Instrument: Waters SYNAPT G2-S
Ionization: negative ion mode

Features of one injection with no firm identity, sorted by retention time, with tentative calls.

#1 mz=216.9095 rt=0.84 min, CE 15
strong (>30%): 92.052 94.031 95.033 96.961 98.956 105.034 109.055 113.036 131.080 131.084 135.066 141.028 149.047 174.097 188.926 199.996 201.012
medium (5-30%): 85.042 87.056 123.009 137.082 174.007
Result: Reads as inorganic or metal-containing ion. This scan alone may not settle the call. Estimated probability 0.78.

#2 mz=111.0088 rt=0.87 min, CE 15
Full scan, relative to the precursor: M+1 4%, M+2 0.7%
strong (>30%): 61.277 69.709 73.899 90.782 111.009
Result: Ion formula probably C5H3O3-. May be an in-source fragment. Some main peaks are unassigned, so the spectrum may be mixed.

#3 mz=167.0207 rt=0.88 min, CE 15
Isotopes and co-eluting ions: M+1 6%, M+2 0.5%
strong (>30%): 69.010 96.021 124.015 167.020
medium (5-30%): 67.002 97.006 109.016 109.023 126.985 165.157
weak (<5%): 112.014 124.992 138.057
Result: Losses from the precursor: HNCO to 124.015. Main product ions: 124.015 C4H2N3O2-, 96.021 C3H2N3O-. [M-H]- of C5H4N4O3, probably Uric acid, O=c1[nH]c(=O)c2[nH]c(O)nc2[nH]1. Class: Imidazopyrimidines. Estimated probability 0.70.
Chance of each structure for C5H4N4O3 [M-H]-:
  Uric acid, O=c1[nH]c(=O)c2[nH]c(O)nc2[nH]1: 0.70
  something else: 0.30

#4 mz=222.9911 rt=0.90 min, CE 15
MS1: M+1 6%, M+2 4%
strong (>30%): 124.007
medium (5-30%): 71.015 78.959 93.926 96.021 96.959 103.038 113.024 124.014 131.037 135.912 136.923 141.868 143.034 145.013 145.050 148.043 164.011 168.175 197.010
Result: Ion formula C6H7O7S-; adduct and structure open. This scan alone may not settle the call. Some main peaks are unassigned, so the spectrum may be mixed.

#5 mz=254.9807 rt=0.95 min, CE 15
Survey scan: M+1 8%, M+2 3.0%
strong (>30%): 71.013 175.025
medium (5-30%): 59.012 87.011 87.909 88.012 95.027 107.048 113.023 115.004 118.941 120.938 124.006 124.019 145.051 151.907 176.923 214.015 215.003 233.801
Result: Losses from the precursor: SO3 to 175.025. Ion C6H7O9S-, likely [M-H]- of C6H8O9S; structure open. This scan alone may not settle the call. Estimated probability 0.70.
Chance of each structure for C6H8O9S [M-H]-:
  ascorbic acid 2-sulfate, O=C1OC(C(O)CO)C(O)=C1OS(=O)(=O)O: 0.21
  something else: 0.79

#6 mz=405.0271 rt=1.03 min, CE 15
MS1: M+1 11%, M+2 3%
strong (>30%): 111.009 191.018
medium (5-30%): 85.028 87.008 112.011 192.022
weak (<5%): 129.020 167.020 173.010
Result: Low-mass fragments fit 111.009 C5H3O3-, 87.008 C3H3O3-. Ranked ion formulas (unconfirmed): C12H14N4O8PS-, score 0.10.

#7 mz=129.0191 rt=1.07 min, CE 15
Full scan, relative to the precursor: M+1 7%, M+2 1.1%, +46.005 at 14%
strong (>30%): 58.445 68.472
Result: Ion formula C5H5O4-; adduct and structure open. This scan alone may not settle the call. Some main peaks are unassigned, so the spectrum may be mixed.

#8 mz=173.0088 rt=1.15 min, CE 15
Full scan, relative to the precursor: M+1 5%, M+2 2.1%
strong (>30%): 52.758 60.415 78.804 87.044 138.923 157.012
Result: Ion formula probably C6H5O6-. Some main peaks are unassigned, so the spectrum may be mixed.

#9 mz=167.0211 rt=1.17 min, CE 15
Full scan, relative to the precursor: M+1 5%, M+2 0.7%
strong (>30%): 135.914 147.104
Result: Ion formula C5H3N4O3-; adduct and structure open. This scan alone may not settle the call. Some main peaks are unassigned, so the spectrum may be mixed.

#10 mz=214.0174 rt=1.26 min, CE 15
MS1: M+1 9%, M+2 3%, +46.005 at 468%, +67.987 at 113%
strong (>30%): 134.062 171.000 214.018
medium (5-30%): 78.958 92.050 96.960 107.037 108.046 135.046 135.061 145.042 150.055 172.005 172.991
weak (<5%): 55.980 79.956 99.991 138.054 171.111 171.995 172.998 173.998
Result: Losses from the precursor: SO3 to 134.062. Main product ions: 172.991 C6H5O4S-, 135.046 C8H7O2-, 134.062 C8H8NO-, 108.046 C6H6NO-, 96.960 HO4S-, 92.050 C6H6N-. [M-H]- of C8H9NO4S, probably 4-acetamidobenzenesulfonic acid, CC(=O)Nc1ccc(S(=O)(=O)O)cc1. Estimated probability 0.73.
Chance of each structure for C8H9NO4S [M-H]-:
  4-acetamidobenzenesulfonic acid, CC(=O)Nc1ccc(S(=O)(=O)O)cc1: 0.73
  something else: 0.27

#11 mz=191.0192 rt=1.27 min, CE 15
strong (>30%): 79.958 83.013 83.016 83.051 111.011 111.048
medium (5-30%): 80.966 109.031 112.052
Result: Ion formula probably C6H7O7-. Some main peaks are unassigned, so the spectrum may be mixed. The spectrum may be mixed.

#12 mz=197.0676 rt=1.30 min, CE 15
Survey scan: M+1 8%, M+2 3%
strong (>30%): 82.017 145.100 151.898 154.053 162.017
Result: Ion formula probably C7H9N4O3-. This scan alone may not settle the call. Some main peaks are unassigned, so the spectrum may be mixed.

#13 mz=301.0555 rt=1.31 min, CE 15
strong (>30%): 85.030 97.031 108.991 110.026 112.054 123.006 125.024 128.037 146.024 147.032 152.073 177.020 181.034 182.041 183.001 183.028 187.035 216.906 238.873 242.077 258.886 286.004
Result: Losses from the precursor: C6H8O6 to 125.024. Low-mass fragments fit 110.026 C5H4NO2-, 97.031 C5H5O2-, 85.030 C4H5O2-. Ranked ion formulas (unconfirmed): C10H13ClF3N2O3-, score 0.34.

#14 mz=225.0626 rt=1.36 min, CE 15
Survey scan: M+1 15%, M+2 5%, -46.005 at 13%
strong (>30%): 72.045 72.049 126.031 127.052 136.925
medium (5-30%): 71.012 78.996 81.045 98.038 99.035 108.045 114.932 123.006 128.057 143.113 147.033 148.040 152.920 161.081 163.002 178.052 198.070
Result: Ion formula probably C8H9N4O4-. This scan alone may not settle the call.

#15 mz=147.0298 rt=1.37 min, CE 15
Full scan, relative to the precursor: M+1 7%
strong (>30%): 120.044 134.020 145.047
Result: Ion formula probably C5H7O5-. Some main peaks are unassigned, so the spectrum may be mixed.

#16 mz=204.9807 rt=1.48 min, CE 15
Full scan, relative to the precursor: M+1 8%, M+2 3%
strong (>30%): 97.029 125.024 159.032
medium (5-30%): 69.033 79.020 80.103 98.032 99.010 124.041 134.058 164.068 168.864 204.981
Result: Losses from the precursor: SO3 to 125.024. Fragments: 125.024 C6H5O3-, 97.029 C5H5O2-. Tentatively 3-Hydroxy-2-methyl-4-pyrone sulfate, Cc1occc(=O)c1OS(=O)(=O)O or a related isomer (C6H6O6S, [M-H]-). Some main peaks are unassigned, so the spectrum may be mixed.

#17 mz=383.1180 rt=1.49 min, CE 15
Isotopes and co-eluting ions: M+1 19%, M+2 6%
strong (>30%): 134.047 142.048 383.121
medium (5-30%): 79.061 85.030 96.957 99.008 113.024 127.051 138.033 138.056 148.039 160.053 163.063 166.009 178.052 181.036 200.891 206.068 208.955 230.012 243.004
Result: Ion formula probably C14H23O12-. This scan alone may not settle the call. Some main peaks are unassigned, so the spectrum may be mixed.

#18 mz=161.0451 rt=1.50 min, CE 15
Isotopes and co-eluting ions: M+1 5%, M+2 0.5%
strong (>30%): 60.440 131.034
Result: Losses from the precursor: CH2O to 131.034. Ion formula probably C6H9O5-. This scan alone may not settle the call. Estimated probability 0.88.
Chance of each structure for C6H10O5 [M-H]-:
  2,5,6-trihydroxy-3-oxohexanal, O=CC(O)C(=O)CC(O)CO: 0.06
  1-Deoxy-erythro-hexo-2,3-diulose, CC(=O)C1(O)OCC(O)C1O: 0.03
  CC(=O)OC(C)C(O)C(=O)O (in silico): 0.03
  something else: 0.88

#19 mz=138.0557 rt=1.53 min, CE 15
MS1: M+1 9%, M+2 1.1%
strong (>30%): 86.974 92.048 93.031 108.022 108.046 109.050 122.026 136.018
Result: Losses from the precursor: CH2O to 108.046. Assigned ions: 122.026 C6H4NO2-, 108.046 C6H6NO-. Ion formula C7H8NO2-; adduct and structure open.

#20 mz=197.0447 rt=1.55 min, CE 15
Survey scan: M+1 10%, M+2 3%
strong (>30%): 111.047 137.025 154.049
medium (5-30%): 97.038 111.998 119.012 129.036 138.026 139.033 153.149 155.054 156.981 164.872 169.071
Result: Ion formula C9H9O5-; adduct and structure open. Some main peaks are unassigned, so the spectrum may be mixed.

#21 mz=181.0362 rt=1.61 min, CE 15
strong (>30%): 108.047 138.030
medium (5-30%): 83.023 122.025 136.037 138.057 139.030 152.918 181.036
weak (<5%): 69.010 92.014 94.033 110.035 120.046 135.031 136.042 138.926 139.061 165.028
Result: Losses from the precursor: HNCO to 138.030. Ion formula C6H5N4O3-; adduct and structure open. This scan alone may not settle the call.

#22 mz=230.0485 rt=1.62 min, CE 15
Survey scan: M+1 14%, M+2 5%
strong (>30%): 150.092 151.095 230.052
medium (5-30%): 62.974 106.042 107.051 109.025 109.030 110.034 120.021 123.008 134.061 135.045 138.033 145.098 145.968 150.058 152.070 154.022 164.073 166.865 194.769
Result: Losses from the precursor: SO3 to 150.092. Ion C9H12NO4S-, likely [M-H]- of C9H13NO4S; structure open. Class: Organic sulfuric acids and derivatives. This scan alone may not settle the call. Estimated probability 0.82.
Chance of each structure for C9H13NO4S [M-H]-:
  CN(C)Cc1cccc(OS(=O)(=O)O)c1 (in silico): 0.10
  something else: 0.90
